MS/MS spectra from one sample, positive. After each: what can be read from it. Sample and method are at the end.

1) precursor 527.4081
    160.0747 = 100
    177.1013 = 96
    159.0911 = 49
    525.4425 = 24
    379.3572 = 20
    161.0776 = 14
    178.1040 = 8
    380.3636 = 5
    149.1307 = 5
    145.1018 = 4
Tentative composition C34H55O4+. A better scan would help confirm this. Some main peaks are unassigned, so the spectrum may be mixed. Observed at 385 s.

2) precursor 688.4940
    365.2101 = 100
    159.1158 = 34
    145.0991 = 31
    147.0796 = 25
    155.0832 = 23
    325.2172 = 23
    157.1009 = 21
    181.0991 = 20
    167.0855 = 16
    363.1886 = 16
Tentative composition C44H66NO5+. Observed at 375 s.
Fragment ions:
  m/z 147.0796 C10H11O+
  m/z 159.1158 C12H15+
  m/z 167.0855 C13H11+
  m/z 365.2101 C24H29O3+

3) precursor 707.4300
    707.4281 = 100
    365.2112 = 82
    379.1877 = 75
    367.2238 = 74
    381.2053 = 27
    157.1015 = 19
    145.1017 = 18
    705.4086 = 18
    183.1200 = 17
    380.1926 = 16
Tentative composition C44H60NaO6+. A better scan would help confirm this. Observed at 339 s.
Fragment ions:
  m/z 365.2112 C24H29O3+
  m/z 381.2053 C24H29O4+
  m/z 707.4281 C44H60NaO6+ precursor

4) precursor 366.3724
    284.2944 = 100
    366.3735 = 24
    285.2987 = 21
Tentatively N-cyclohexyloctadecanamide, CCCCCCCCCCCCCCCCCC(=O)NC1CCCCC1 or a related isomer (C24H47NO, [M+H]+). Observed at 373 s.
Chance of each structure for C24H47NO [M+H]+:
  N-cyclohexyloctadecanamide, CCCCCCCCCCCCCCCCCC(=O)NC1CCCCC1: 66%
  something else: 34%
Fragment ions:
  m/z 284.2944 C18H38NO+ (loss of C6H10)
  m/z 366.3735 C24H48NO+ precursor

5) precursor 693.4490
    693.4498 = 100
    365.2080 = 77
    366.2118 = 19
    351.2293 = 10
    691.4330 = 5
Tentative composition C44H62NaO5+. Another ion of the same compound would help confirm this. Observed at 375 s.

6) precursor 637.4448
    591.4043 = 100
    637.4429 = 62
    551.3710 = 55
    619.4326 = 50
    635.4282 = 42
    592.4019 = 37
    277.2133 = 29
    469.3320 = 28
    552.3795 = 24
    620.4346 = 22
Losses from the precursor: H2O to 619.4326. Formula: undetermined. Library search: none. Observed at 346 s.

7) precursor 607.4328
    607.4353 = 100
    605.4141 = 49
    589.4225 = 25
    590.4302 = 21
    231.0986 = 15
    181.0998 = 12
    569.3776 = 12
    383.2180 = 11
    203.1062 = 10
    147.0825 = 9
Formula: undetermined. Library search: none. Observed at 335 s.

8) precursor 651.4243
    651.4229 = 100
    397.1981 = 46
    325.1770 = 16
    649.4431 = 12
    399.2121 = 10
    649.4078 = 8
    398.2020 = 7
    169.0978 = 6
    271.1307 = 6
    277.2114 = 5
Formula: undetermined. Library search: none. Observed at 342 s.

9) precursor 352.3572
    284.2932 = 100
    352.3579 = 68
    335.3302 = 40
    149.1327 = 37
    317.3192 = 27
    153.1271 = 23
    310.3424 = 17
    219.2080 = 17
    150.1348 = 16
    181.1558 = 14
Composition C23H46NO+; not identified further. A better scan would help confirm this. Observed at 369 s.
Fragment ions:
  m/z 149.1327 C11H17+
  m/z 153.1271 C10H17O+
  m/z 284.2932 C18H38NO+ (loss of C5H8)
  m/z 317.3192 C23H41+ (loss of H2O + NH3)
  m/z 335.3302 C23H43O+ (loss of NH3)
  m/z 352.3579 C23H46NO+ precursor

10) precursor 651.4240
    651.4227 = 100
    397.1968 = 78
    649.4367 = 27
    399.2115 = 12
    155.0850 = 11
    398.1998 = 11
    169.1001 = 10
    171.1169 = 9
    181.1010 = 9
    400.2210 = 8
Fragments with one fitting formula: 171.1169 C13H15+, 169.1001 C13H13+, 155.0850 C12H11+. Formula: undetermined. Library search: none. Observed at 338 s.

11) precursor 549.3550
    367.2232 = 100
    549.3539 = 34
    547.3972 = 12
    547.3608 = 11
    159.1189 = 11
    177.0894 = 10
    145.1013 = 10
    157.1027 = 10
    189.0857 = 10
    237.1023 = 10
Formula: undetermined. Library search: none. Observed at 332 s.

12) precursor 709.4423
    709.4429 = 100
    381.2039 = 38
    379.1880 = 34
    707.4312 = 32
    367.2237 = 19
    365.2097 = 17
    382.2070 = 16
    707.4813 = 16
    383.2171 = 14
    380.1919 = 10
Formula: undetermined. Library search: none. Observed at 347 s.

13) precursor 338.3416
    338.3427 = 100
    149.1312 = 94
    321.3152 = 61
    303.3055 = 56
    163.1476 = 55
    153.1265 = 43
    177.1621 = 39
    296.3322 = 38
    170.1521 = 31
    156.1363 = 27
Formula: undetermined. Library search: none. Observed at 348 s.

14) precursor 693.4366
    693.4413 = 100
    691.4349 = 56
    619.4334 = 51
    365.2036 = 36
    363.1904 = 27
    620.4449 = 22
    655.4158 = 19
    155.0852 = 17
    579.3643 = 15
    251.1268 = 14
Losses from the precursor: C2H2O3 to 619.4334. Fragments with one fitting formula: 155.0852 C12H11+. Formula: undetermined. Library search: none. Observed at 360 s.

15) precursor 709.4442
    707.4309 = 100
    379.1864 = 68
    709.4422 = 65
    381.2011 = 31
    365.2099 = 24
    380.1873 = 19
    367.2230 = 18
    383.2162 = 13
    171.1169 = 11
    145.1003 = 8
Fragments with one fitting formula: 171.1169 C13H15+. Formula: undetermined. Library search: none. Observed at 333 s.

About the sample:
Instrument: maXis
Method: LC-MS/MS, maXis Q-ToF, positive mode
Run type: standard
Material: synthetic acyl ester mixture with fatty acid C22:6
Study: Synthetic mixtures of acyl esters
Tags: acyl esters, lipid
